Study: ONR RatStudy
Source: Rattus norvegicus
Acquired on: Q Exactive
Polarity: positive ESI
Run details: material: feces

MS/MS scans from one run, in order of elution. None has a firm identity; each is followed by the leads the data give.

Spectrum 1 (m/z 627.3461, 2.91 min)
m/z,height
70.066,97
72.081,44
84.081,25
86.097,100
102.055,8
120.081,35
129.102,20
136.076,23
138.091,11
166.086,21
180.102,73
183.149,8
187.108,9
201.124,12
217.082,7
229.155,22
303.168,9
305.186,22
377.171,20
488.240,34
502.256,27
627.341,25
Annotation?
Fragments with one fitting formula: 120.081 C8H10N+, 86.097 C5H12N+, 84.081 C5H10N+, 72.081 C4H10N+, 70.066 C4H8N+. Possible markers: 120.081 (phenylalanine immonium), 86.097 (leucine or isoleucine immonium), 84.081 (lysine or pipecolate immonium).

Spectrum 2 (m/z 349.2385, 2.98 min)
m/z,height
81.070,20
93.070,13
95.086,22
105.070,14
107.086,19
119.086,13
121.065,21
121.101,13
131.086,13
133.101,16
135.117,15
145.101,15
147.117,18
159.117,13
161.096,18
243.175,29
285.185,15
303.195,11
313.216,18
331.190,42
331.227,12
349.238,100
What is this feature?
Mass differences fit H2O to 331.227. Composition C21H33O4+; not identified further. Confidence 1.00.

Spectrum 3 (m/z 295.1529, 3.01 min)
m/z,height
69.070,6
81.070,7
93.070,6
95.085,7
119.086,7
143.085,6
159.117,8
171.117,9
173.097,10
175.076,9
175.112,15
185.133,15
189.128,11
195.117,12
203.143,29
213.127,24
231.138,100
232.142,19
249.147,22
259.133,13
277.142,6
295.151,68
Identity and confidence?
Mass differences fit 2 H2O to 259.133, CH2O2 to 249.147, CH2O2 + H2O to 231.138. Formula candidates: C16H23O5+, score 0.87. If right, neutral C16H22O5, [M+H]+. Assuming C16H23O5+: main product ions: 231.138 C15H19O2+, 213.127 C15H17O+, 203.143 C14H19O+.

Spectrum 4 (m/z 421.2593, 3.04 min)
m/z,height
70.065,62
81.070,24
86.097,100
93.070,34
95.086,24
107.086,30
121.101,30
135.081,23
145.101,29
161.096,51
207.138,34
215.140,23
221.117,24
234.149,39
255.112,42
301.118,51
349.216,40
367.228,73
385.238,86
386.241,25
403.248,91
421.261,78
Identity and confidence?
Mass differences fit H2O to 403.248, 2 H2O to 385.238. Formula candidates: C25H33N4O2+, score 0.64. If right, neutral C25H32N4O2, [M+H]+. Assuming C25H33N4O2+: fragment formulas: 403.248 C25H31N4O+, 385.238 C25H29N4+, 86.097 C5H12N+.

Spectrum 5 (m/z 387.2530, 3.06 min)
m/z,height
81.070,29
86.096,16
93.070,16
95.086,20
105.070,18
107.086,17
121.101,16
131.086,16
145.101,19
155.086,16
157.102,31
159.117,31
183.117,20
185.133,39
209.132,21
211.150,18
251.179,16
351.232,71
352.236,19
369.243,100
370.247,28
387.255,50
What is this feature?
Mass differences fit H2O to 369.243, 2 H2O to 351.232. Fragments with one fitting formula: 159.117 C12H15+, 157.102 C12H13+, 145.101 C11H13+, 95.086 C7H11+, 81.070 C6H9+.

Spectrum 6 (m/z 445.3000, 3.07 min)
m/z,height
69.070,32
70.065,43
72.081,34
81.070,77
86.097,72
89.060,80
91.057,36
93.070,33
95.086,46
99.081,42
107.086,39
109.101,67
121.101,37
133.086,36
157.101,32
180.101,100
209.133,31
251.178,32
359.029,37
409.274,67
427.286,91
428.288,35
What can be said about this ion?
Ion formula probably C21H41N4O6+. This spectrum alone may not be enough to confirm it. Confidence 0.54.

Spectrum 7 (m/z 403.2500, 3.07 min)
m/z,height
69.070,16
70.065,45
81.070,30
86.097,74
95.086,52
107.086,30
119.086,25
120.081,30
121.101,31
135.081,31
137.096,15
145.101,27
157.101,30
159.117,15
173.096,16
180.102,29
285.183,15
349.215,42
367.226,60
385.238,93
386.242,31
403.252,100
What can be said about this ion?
Fragments with one fitting formula: 121.101 C9H13+, 107.086 C8H11+, 95.086 C7H11+, 86.097 C5H12N+, 70.065 C4H8N+. Possible markers: 86.097 (leucine or isoleucine immonium), 70.065 (proline immonium).

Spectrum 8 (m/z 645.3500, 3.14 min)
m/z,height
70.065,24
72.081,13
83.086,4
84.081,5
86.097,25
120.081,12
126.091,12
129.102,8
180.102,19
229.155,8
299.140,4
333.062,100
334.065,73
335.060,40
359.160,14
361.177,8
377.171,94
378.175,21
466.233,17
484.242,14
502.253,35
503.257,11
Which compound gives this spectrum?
Ion formula probably C33H49N4O9+. This ion alone may not settle the call. Confidence 0.86.

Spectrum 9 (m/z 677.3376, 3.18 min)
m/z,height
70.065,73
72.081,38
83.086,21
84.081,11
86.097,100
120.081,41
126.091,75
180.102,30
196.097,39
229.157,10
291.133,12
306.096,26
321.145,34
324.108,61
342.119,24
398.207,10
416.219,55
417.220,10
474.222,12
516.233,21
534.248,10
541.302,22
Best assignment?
Fragments with one fitting formula: 120.081 C8H10N+, 86.097 C5H12N+, 83.086 C6H11+, 72.081 C4H10N+, 70.065 C4H8N+. Possible markers: 120.081 (phenylalanine immonium), 86.097 (leucine or isoleucine immonium), 70.065 (proline immonium).

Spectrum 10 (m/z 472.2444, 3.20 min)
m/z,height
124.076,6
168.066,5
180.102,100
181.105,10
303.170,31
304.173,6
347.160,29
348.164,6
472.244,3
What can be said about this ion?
Ion formula probably C25H34N3O6+. This ion alone may not settle the call. Confidence 0.58.

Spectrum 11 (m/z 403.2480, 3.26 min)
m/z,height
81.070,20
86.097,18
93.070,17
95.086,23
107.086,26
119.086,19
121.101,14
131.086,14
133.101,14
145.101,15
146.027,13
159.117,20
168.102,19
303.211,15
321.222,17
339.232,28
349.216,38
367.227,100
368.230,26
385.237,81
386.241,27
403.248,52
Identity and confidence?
Mass differences fit H2O to 385.237, 2 H2O to 367.227, 3 H2O to 349.216, CH2O2 + H2O to 339.232. Fragments with one fitting formula: 159.117 C12H15+, 119.086 C9H11+, 107.086 C8H11+, 95.086 C7H11+, 81.070 C6H9+.

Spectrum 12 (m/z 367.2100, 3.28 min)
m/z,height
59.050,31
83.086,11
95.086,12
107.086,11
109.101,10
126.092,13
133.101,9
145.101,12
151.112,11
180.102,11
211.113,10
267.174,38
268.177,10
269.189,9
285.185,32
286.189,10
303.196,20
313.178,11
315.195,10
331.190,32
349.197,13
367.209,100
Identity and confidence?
Mass differences fit 2 H2O to 331.190, 3 H2O to 313.178, CH2O2 + H2O to 303.196. Ion formula probably C18H32NaO6+. Confidence 0.72.

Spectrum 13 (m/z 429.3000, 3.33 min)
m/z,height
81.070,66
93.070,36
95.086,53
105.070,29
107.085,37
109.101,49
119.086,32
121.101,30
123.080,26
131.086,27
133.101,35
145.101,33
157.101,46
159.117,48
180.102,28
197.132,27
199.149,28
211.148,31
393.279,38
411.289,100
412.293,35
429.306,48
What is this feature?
Mass differences fit H2O to 411.289, 2 H2O to 393.279. Fragments with one fitting formula: 159.117 C12H15+, 157.101 C12H13+, 109.101 C8H13+, 95.086 C7H11+, 81.070 C6H9+.

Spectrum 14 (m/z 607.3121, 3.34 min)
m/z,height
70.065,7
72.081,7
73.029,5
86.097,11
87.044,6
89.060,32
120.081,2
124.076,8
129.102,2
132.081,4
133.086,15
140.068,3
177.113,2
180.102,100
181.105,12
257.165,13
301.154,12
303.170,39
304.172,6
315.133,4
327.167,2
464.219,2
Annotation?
Fragments: 303.170 C17H23N2O3+, 180.102 C10H14NO2+. Ion formula probably C33H43N4O7+. Likely class: Tetrapyrroles and derivatives. Confidence 0.89.

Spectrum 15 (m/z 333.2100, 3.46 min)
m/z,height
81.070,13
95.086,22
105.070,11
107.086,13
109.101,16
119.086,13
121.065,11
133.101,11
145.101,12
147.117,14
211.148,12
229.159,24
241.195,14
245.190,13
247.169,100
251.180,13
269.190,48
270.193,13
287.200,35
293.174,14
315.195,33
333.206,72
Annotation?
Fragments with one fitting formula: 147.117 C11H15+, 109.101 C8H13+, 107.086 C8H11+, 95.086 C7H11+, 81.070 C6H9+.

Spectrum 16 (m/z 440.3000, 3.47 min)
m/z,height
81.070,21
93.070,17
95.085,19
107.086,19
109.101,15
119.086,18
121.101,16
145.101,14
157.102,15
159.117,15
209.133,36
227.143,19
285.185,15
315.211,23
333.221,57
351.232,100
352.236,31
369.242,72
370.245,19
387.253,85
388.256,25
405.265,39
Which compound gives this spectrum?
Mass differences fit H2O + NH3 to 405.265. Assigned ions: 387.253 C24H35O4+, 351.232 C24H31O2+. C24H42NO6+; most likely C24H38O6 as [M+NH4]+. No structure assigned. Confidence 0.89.
Candidates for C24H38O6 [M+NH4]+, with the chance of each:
- 15% CC(CCC(=O)O)C1CCC2C3C(=O)C(O)C4CC(O)CCC4(C)C3CC(O)C12C
- 11% CC(CCC(=O)O)C1CCC2C3C(O)CC4CC(O)CCC4(C)C3C(=O)C(O)C12C
- 5% CC(CCC(=O)O)C1CCC2C3C(O)CC4CC(=O)C(O)CC4(C)C3CC(O)C12C
- 69% not listed

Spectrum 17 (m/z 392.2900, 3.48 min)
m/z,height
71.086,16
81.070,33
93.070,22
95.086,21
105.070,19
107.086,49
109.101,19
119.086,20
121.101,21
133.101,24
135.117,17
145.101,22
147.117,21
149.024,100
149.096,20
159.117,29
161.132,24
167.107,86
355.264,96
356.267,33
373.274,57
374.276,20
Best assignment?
Fragments with one fitting formula: 161.132 C12H17+, 159.117 C12H15+, 133.101 C10H13+, 107.086 C8H11+, 81.070 C6H9+.

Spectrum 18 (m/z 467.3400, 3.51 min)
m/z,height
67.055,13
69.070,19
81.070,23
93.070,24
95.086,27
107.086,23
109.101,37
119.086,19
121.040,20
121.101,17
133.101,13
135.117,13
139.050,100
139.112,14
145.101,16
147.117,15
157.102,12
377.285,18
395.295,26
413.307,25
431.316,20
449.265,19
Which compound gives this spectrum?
Mass differences fit 3 H2O to 413.307. Fragments: 109.101 C8H13+, 95.086 C7H11+. Ion formula probably C27H47O6+. Confidence 0.50.

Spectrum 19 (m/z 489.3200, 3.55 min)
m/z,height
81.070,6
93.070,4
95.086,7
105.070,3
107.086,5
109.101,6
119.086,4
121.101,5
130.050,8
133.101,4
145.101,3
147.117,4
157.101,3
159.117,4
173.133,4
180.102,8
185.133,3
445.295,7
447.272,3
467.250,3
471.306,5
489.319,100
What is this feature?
Mass differences fit C3H6 to 447.272. C27H46NaO6+; most likely C27H46O6 as [M+Na]+. No structure assigned. Confidence 0.75.

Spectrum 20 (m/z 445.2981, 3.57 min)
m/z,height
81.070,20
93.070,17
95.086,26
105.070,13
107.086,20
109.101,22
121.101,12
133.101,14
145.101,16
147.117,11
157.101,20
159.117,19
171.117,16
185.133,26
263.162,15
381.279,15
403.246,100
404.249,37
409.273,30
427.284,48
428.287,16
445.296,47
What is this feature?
Composition C27H41O5+; not identified further. A better scan would help confirm this. Confidence 0.92.

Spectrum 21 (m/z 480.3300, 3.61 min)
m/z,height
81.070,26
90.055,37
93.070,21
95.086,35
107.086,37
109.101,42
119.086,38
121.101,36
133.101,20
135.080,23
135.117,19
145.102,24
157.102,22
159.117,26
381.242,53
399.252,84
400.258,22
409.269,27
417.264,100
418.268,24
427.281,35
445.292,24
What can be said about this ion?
Mass differences fit H2O + NH3 to 445.292. Fragments with one fitting formula: 121.101 C9H13+, 119.086 C9H11+, 109.101 C8H13+, 107.086 C8H11+, 90.055 C3H8NO2+.

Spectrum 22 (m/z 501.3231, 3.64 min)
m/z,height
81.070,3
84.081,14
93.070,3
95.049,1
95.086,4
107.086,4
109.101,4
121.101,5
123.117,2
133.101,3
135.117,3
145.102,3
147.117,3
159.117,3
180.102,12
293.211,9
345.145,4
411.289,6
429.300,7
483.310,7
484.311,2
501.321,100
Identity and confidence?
Fragments with one fitting formula: 121.101 C9H13+, 109.101 C8H13+, 107.086 C8H11+, 95.086 C7H11+, 84.081 C5H10N+. Possible markers: 84.081 (lysine or pipecolate immonium). Formula candidates: C31H41N4O2+, score 0.23.
